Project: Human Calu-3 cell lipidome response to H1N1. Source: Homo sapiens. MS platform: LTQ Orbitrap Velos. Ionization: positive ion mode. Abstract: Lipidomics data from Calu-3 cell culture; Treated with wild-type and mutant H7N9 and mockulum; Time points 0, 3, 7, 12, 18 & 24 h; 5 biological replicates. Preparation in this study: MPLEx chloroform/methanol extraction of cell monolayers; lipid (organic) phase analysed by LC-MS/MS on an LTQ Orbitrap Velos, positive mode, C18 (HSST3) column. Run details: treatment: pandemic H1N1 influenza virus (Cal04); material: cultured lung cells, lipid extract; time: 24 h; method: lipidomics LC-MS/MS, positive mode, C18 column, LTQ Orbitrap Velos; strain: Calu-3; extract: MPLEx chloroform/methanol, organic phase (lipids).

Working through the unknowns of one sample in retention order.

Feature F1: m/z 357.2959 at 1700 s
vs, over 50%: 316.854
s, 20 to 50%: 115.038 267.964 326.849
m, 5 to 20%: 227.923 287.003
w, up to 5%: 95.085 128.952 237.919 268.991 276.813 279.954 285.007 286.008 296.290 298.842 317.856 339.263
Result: Tentative composition C21H41O4+. Some main peaks are unassigned, so the spectrum may be mixed.

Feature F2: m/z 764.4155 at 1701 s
vs, over 50%: 219.172 [C15H23O+] 328.086 [C14H15N3NaO5+] 546.250 [C29H37N3NaO6+] 764.415 [C44H59N3NaO7+ (precursor)]
s, 20 to 50%: 285.081 [C13H14N2NaO4+]
m, 5 to 20%: 184.071 [C10H11NNaO+] 216.097 [C11H15NNaO2+] 241.153 [C15H22NaO+] 242.076 [C12H13NNaO3+] 300.092 [C13H15N3NaO4+] 327.165 [C17H24N2NaO3+] 518.256 [C28H37N3NaO5+] 736.420 [C43H59N3NaO6+ (loss of CO)]
w, up to 5%: 203.141
Result: Tentative composition C44H59N3NaO7+.

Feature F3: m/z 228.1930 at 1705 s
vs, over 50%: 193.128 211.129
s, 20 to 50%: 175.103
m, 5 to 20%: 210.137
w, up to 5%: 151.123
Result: Composition C13H26NO2+; not identified further. A better scan would help confirm this. Some main peaks are unassigned, so the spectrum may be mixed.

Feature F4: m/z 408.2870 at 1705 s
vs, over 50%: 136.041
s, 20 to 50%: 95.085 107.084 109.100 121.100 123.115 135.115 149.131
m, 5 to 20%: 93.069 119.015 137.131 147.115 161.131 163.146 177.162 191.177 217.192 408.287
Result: Low-mass fragments fit 163.146 C12H19+, 161.131 C12H17+, 149.131 C11H17+, 147.115 C11H15+, 137.131 C10H17+, 135.115 C10H15+, 123.115 C9H15+, 121.100 C9H13+, 109.100 C8H13+, 107.084 C8H11+, 95.085 C7H11+, 93.069 C7H9+. Candidate ion formulas, none certain: C22H43NNaO2S+ (100% of fragment height).

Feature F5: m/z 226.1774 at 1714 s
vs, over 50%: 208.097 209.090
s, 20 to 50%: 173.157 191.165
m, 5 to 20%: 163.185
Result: Composition C13H24NO2+; not identified further. A better scan would help confirm this. Some main peaks are unassigned, so the spectrum may be mixed.

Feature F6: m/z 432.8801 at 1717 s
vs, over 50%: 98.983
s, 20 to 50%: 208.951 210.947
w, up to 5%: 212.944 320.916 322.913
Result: Reads as inorganic or metal-containing ion.

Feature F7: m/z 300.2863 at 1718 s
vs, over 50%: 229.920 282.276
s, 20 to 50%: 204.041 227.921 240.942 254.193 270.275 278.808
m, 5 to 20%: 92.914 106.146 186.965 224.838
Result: Composition C18H38NO2+; not identified further. A better scan would help confirm this.

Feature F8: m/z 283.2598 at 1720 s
vs, over 50%: 283.260 [C18H35O2+ (precursor)]
s, 20 to 50%: 248.243
m, 5 to 20%: 95.085 [C7H11+ (loss of C11H24O2)] 97.100 [C7H13+ (loss of C11H22O2)] 107.084 [C8H11+ (loss of C10H24O2)] 109.100 [C8H13+ (loss of C10H22O2)] 111.115 [C8H15+ (loss of C10H20O2)] 121.100 [C9H13+ (loss of C9H22O2)] 123.116 [C9H15+ (loss of C9H20O2)] 133.084 135.115 [C10H15+ (loss of C8H20O2)] 149.131 [C11H17+ (loss of C7H18O2)] 163.147 177.162 191.022 247.239 [C18H31+ (loss of 2 H2O)] 265.250 [C18H33O+ (loss of H2O)] 266.253
Result: Likely formula C18H34O2 ([M+H]+, ion C18H35O2+).

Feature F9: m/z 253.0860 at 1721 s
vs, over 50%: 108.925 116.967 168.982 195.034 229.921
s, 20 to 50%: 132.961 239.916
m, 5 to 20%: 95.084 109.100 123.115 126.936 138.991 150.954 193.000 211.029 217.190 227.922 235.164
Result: Low-mass fragments fit 123.115 C9H15+, 95.084 C7H11+.

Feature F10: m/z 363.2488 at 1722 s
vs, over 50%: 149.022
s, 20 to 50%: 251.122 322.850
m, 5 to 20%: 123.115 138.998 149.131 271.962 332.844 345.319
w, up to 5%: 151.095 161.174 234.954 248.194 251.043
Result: Likely formula C20H36O4 ([M+Na]+, ion C20H36NaO4+).

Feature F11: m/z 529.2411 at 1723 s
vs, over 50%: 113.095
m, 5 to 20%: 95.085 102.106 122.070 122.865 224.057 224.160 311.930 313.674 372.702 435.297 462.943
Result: Low-mass fragments fit 122.070 C6H8N3+, 113.095 C7H13O+, 95.085 C7H11+.

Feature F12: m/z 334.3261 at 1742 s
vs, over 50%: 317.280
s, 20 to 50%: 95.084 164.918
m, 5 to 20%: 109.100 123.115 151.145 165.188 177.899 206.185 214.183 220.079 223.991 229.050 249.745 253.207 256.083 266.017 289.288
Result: Low-mass fragments fit 109.100 C8H13+, 95.084 C7H11+.

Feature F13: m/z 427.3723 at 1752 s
vs, over 50%: 111.043 [C6H7O2+] 129.053 [C6H9O3+]
s, 20 to 50%: 101.059 [C5H9O2+]
m, 5 to 20%: 147.064 [C6H11O4+]
w, up to 5%: 109.100 123.115 269.207 334.076 409.346
Result: Likely formula C26H50O4 ([M+H]+, ion C26H51O4+).
Candidates for C26H50O4 [M+H]+, with the chance of each: 21% bis(8-methylnonyl) hexanedioate, CC(C)CCCCCCCOC(=O)CCCCC(=O)OCCCCCCCC(C)C; 8% didecyl hexanedioate, CCCCCCCCCCOC(=O)CCCCC(=O)OCCCCCCCCCC; 3% bis(5-methyl-2-propan-2-ylhexyl) hexanedioate, CC(C)CCC(COC(=O)CCCCC(=O)OCC(CCC(C)C)C(C)C)C(C)C; 68% none of these

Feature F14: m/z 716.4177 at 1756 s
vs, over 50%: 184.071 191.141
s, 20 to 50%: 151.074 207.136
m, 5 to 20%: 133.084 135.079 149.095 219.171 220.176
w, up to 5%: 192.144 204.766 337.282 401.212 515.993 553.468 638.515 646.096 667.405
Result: Low-mass fragments fit 151.074 C9H11O2+, 135.079 C9H11O+, 133.084 C6H13O3+.

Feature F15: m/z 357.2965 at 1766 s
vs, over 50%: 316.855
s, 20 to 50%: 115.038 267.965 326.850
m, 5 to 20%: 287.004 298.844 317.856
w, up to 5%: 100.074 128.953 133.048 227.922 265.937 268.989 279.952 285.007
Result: Tentative composition C21H41O4+.

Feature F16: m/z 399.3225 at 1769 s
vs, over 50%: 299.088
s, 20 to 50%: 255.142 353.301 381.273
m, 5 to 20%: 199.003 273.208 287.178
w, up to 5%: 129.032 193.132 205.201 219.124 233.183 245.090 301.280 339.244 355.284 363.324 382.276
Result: Tentative composition C27H43O2+. A better scan would help confirm this. Some main peaks are unassigned, so the spectrum may be mixed.

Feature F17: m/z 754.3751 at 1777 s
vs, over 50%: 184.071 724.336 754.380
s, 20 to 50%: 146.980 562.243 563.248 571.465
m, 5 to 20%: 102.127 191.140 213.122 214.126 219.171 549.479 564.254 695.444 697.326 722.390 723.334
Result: Low-mass fragments fit 102.127 C6H16N+.

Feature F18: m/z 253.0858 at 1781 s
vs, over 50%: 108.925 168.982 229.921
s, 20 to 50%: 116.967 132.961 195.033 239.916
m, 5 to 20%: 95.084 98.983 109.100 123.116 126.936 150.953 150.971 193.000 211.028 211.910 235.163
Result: Low-mass fragments fit 95.084 C7H11+.

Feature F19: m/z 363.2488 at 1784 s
vs, over 50%: 149.022 [C8H5O3+]
s, 20 to 50%: 322.848
m, 5 to 20%: 95.085 [C7H11+] 99.127 109.100 [C8H13+] 149.131 [C11H17+] 176.172 251.044 290.819 307.670 332.846
Result: Likely formula C22H34O4 ([M+H]+, ion C22H35O4+).
Candidates for C22H34O4 [M+H]+, with the chance of each: 14% Diheptyl phthalate, CCCCCCCOC(=O)c1ccccc1C(=O)OCCCCCCC; 8% Diisoheptyl phthalate, CC(C)CCCCOC(=O)c1ccccc1C(=O)OCCCCC(C)C; 3% 2-(12-methyltridecoxycarbonyl)benzoic acid, CC(C)CCCCCCCCCCCOC(=O)c1ccccc1C(=O)O; 75% none of these

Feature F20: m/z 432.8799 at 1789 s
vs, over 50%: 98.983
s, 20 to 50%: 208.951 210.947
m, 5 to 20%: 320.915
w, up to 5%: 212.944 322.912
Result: Reads as inorganic or metal-containing ion.

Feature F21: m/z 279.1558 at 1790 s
vs, over 50%: 149.021 [C8H5O3+ (loss of C8H18O)]
s, 20 to 50%: 95.084 [C7H11+ (loss of C9H12O4)] 261.219 261.254
m, 5 to 20%: 109.100 [C8H13+ (loss of C8H10O4)] 121.100 [C9H13+ (loss of C7H10O4)] 123.116 [C9H15+ (loss of C7H8O4)] 133.124 135.116 [C10H15+ (loss of C6H8O4)] 137.094 [C9H13O+ (loss of C7H10O3)] 137.131 [C10H17+ (loss of C6H6O4)] 151.146 [C11H19+ (loss of C5H4O4)] 163.146 [C12H19+ (loss of C4H4O4)] 167.105 [C10H15O2+ (loss of C6H8O2)] 179.033 205.193 260.993 261.172
Result: Likely formula C16H22O4 ([M+H]+, ion C16H23O4+). A better scan would help confirm this.
Candidates for C16H22O4 [M+H]+, with the chance of each: 30% Dibutyl phthalate, CCCCOC(=O)c1ccccc1C(=O)OCCCC; 8% Diisobutyl phthalate, CC(C)COC(=O)c1ccccc1C(=O)OCC(C)C; 5% Octyl hydrogen phthalate, CCCCCCCCOC(=O)c1ccccc1C(=O)O; 57% none of these

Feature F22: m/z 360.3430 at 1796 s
vs, over 50%: 119.084 [C9H11+] 268.296 [C18H38N+ (loss of C3H8O3)] 320.851
s, 20 to 50%: 91.053 [C7H7+] 240.265 [C16H34N+ (loss of C5H12O3)] 269.963 330.846
m, 5 to 20%: 164.920 229.921 271.962 318.853 319.855
w, up to 5%: 128.951
Result: Tentative composition C21H46NO3+. A better scan would help confirm this.

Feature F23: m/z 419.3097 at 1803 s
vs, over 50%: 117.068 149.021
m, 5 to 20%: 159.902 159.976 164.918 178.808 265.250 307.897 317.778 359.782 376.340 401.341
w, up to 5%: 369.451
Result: Low-mass fragments fit 149.021 C8H5O3+, 117.068 C9H9+.

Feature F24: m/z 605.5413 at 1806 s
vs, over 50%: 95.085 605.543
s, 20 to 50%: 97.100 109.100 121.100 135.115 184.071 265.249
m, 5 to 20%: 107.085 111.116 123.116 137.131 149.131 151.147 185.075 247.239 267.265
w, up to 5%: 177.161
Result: Low-mass fragments fit 149.131 C11H17+, 137.131 C10H17+, 135.115 C10H15+, 123.116 C9H15+, 121.100 C9H13+, 111.116 C8H15+, 109.100 C8H13+, 107.085 C8H11+, 97.100 C7H13+, 95.085 C7H11+.

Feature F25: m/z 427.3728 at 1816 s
vs, over 50%: 111.043 [C6H7O2+] 129.053 [C6H9O3+]
s, 20 to 50%: 101.059 [C5H9O2+]
m, 5 to 20%: 269.208 [C16H29O3+ (loss of C10H22O)]
w, up to 5%: 147.064 [C6H11O4+] 324.323
Result: Likely formula C26H50O4 ([M+H]+, ion C26H51O4+).
Candidates for C26H50O4 [M+H]+, with the chance of each: 21% bis(8-methylnonyl) hexanedioate, CC(C)CCCCCCCOC(=O)CCCCC(=O)OCCCCCCCC(C)C; 8% didecyl hexanedioate, CCCCCCCCCCOC(=O)CCCCC(=O)OCCCCCCCCCC; 3% bis(5-methyl-2-propan-2-ylhexyl) hexanedioate, CC(C)CCC(COC(=O)CCCCC(=O)OCC(CCC(C)C)C(C)C)C(C)C; 68% none of these
